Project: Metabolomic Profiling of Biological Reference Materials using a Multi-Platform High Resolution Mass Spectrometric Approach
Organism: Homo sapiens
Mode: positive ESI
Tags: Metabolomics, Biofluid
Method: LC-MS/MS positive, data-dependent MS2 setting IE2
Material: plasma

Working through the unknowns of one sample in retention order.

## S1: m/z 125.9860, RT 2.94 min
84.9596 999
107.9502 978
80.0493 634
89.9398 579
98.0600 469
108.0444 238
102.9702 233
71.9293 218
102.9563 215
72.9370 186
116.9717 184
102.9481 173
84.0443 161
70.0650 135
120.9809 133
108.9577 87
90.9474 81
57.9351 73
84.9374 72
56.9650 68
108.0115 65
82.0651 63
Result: Reads as inorganic or metal-containing ion. Estimated probability 0.80.

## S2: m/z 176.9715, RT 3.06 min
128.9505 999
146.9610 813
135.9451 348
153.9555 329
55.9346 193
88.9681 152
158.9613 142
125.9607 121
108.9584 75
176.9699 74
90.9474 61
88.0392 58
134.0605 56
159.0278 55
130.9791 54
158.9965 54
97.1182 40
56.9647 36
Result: Reads as inorganic or metal-containing ion. Estimated probability 0.80.

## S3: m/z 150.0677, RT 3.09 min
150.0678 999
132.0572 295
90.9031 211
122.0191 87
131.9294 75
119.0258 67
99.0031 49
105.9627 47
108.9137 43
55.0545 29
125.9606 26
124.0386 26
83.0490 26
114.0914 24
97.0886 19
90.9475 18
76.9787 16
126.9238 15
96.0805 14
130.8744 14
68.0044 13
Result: Mass differences fit H2O to 132.0572, CH5N to 119.0258. Small ions: 114.0914 C6H12NO+, 83.0490 C5H7O+, 55.0545 C4H7+.

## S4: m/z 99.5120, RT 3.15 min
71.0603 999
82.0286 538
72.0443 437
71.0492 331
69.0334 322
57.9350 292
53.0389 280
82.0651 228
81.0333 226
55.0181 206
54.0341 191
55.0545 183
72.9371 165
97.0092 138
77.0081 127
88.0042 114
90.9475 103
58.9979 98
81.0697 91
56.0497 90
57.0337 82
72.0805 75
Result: No confident match or formula.

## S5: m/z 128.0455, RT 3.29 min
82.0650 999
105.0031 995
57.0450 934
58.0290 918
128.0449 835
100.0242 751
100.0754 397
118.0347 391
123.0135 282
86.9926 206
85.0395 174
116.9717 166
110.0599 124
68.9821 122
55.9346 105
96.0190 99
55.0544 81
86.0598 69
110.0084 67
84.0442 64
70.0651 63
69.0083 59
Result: Likely formula C4H5N3O2 ([M+H]+, ion C4H6N3O2+).

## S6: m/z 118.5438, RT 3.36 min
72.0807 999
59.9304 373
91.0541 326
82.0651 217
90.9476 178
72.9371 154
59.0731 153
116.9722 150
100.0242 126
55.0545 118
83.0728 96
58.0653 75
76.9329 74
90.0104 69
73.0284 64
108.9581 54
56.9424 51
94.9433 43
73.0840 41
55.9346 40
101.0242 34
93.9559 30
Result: No annotation.

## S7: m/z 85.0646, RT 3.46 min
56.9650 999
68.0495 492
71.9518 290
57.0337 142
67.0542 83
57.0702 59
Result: Likely formula C5H8O ([M+H]+, ion C5H9O+).

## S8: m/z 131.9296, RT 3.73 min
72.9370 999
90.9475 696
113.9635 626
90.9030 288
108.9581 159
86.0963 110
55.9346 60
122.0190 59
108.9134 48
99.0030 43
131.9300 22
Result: Reads as inorganic or metal-containing ion. Estimated probability 0.80.

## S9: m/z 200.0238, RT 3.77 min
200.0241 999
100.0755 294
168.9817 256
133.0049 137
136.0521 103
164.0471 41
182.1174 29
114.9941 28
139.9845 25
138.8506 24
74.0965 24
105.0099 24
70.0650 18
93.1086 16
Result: Mass differences fit CH5N to 168.9817, HCl to 164.0471.

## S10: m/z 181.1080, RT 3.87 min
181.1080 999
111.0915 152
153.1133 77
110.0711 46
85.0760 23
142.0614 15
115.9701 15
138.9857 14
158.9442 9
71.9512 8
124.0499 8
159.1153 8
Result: Likely formula C8H12N4O ([M+H]+, ion C8H13N4O+). Estimated probability 0.75.
Annotated peaks: 181.1080 C8H13N4O+ (precursor) | 153.1133 C7H13N4+ | 124.0499 C5H6N3O+ | 111.0915 C6H11N2+ | 110.0711 C5H8N3+ | 85.0760 C4H9N2+

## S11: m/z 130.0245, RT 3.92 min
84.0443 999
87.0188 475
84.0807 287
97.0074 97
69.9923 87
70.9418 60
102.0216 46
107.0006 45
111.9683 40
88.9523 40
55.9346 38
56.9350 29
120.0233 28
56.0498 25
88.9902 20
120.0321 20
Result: The ion is C3H4N3O3+. Possibly formed in the source. Much of the strong signal is not assigned to this ion.

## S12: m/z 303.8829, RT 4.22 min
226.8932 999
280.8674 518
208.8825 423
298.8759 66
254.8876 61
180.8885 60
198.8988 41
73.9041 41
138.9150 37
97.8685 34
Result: Reads as inorganic or metal-containing ion. Estimated probability 0.80.

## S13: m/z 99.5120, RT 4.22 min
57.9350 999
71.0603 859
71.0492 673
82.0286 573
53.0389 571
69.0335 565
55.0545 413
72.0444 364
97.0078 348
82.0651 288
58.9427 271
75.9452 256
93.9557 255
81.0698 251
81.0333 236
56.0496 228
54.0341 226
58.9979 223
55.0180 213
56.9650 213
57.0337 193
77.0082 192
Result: Not annotated.

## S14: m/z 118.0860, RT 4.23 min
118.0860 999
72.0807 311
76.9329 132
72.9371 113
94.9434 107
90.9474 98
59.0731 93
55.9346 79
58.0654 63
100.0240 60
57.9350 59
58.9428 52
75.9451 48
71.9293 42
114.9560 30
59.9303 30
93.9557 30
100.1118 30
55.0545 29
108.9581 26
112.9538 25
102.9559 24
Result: The ion is C5H12NO2+.

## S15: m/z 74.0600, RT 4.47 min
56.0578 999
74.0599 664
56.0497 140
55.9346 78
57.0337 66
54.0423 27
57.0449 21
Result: Likely formula C3H7NO ([M+H]+, ion C3H8NO+).

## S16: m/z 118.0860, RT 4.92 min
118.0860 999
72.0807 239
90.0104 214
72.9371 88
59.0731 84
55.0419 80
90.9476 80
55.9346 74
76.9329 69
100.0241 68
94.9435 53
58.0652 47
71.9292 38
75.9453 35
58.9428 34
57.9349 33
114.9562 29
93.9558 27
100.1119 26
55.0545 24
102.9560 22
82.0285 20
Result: The ion is C5H12NO2+.

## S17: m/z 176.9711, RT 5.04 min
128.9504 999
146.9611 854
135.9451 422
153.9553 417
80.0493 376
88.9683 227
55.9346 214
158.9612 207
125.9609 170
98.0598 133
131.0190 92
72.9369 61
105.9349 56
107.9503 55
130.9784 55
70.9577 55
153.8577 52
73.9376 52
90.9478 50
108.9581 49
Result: Reads as inorganic or metal-containing ion. Estimated probability 0.80.

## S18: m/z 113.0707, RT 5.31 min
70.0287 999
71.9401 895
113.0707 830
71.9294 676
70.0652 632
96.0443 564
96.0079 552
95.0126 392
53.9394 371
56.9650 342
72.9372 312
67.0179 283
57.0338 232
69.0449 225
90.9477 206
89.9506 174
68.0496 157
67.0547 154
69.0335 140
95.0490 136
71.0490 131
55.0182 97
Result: Likely formula C5H8N2O ([M+H]+, ion C5H9N2O+).

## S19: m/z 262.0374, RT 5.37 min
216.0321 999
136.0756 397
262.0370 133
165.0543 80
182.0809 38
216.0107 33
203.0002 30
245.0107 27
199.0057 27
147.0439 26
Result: Likely tyrosine O-sulfate, NC(Cc1ccc(OS(=O)(=O)O)cc1)C(=O)O (C9H11NO6S, [M+H]+). Class: Carboxylic acids and derivatives. Estimated probability 0.76.
Structure candidates for C9H11NO6S [M+H]+, most likely first: tyrosine O-sulfate, NC(Cc1ccc(OS(=O)(=O)O)cc1)C(=O)O (0.76) | none of these (0.24)
Annotated peaks: 262.0370 C9H12NO6S+ (precursor) | 216.0321 C8H10NO4S+ | 165.0543 C9H9O3+ | 136.0756 C8H10NO+ tyrosine immonium

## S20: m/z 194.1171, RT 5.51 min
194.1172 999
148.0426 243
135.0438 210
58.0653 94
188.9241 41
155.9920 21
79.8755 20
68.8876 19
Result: Likely formula C11H15NO2 ([M+H]+, ion C11H16NO2+). Estimated probability 0.92.
Structure candidates for C11H15NO2 [M+H]+, most likely first: 1,3-Benzodioxolylbutanamine, CCC(N)Cc1ccc2c(c1)OCO2 (0.21) | CNC(C)Cc1cccc(C(=O)O)c1 (in silico) (0.04) | CC(N)CCc1ccc2cc1OCO2 (0.03) | none of these (0.72)
Annotated peaks: 194.1172 C11H16NO2+ (precursor) | 135.0438 C8H7O2+ | 58.0653 C3H8N+

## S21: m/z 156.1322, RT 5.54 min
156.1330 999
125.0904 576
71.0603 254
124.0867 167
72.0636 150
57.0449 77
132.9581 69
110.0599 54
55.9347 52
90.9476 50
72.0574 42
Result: The ion is C7H15N4+. What was isolated is the M+1 isotope of that ion.

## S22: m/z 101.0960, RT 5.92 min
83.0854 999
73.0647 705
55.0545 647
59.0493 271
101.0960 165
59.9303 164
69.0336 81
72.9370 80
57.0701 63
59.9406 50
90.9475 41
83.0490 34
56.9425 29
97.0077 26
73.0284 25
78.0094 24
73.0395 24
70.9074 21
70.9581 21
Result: Likely formula C6H12O ([M+H]+, ion C6H13O+). Estimated probability 0.79.
Annotated peaks: 101.0960 C6H13O+ (precursor) | 83.0854 C6H11+ | 73.0647 C4H9O+ | 59.0493 C3H7O+ | 57.0701 C4H9+ | 55.0545 C4H7+
